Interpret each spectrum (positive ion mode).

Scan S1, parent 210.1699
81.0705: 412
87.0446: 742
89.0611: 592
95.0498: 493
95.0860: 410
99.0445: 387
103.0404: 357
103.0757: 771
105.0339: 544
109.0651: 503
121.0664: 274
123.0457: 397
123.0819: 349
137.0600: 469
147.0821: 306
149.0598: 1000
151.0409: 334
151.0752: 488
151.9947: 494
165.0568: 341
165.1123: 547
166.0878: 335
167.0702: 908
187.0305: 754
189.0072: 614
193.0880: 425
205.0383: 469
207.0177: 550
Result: Losses from the precursor: C2H7N to 165.1123. It comes off at 0.8 min.

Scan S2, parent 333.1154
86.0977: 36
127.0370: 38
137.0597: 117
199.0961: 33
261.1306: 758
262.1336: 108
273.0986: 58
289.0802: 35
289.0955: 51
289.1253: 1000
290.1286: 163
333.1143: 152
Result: Losses from the precursor: CO2 to 289.1253. [M+Na]+ of C12H22O9; best candidate, uncertain: O=C(O)C(=O)OCCOCCOCCOCCOCCO. (p = 0.63). It comes off at 0.8 min.
Chance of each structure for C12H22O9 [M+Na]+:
- O=C(O)C(=O)OCCOCCOCCOCCOCCO, p=0.63
- none of these, p=0.37

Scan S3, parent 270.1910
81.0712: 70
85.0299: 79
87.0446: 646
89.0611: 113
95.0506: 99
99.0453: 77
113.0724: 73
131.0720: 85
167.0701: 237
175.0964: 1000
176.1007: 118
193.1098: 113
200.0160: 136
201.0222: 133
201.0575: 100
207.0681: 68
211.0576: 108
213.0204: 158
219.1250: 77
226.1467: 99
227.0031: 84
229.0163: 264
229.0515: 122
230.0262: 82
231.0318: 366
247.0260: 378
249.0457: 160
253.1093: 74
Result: Ion formula probably C11H28NO6+. A better scan would help confirm this. Some main peaks are unassigned, so the spectrum may be mixed. It comes off at 0.8 min.

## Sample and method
Organism: Homo sapiens
Mass spectrometer: Q Exactive
Study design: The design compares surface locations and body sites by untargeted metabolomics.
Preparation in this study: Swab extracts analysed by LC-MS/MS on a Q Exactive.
Material: skin swab
Study: MS Human habitat Group 3
